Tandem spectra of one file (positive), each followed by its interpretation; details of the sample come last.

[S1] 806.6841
> 33 %:
806.6838 [precursor]	575.5039 [C37H67O4+]	603.5337 [C39H71O4+]	549.4868 [C35H65O4+]
8–33 %:
495.4399 [C31H59O4+]	577.5184 [C37H69O4+]
≤ 8 %:
789.6539	533.4257	547.4692	507.4059 [C31H55O5+]	184.0737	523.4733 [C33H63O4+]	521.4582 [C33H61O4+]	579.5323	550.4843	313.2740	339.3010	804.0408
ID: Best ion formula, uncertain: C49H92NO7+. Elutes at 556 s.

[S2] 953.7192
> 33 %:
953.7249 [precursor]
8–33 %:
603.5334 [C39H71O4+]	615.4986 [C39H67O5+]	935.7332	778.6656	865.6334 [C52H90KO7+ (C5H12O lost)]	618.5186	599.5038 [C39H67O4+]
≤ 8 %:
617.5183 [C39H69O5+]	631.4941 [C39H67O6+]	902.7842	608.5643	784.6008 [C47H85KO6+•]	605.5460 [C41H74K+]	633.5096 [C39H69O6+]	597.4895	601.5232 [C39H69O4+]	881.7467
ID: Best ion formula, uncertain: C57H102KO8+. Elutes at 557 s.

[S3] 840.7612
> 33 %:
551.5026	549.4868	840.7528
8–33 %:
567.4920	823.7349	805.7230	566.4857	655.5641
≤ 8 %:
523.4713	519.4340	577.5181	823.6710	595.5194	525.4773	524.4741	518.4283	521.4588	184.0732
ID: Losses from the precursor: NH3 to 823.7349, H2O + NH3 to 805.7230. Formula: undetermined. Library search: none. Elutes at 560 s.

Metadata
Species: Rattus norvegicus
Material: mammary gland fat pad
Method: QTOF positive mode
Project: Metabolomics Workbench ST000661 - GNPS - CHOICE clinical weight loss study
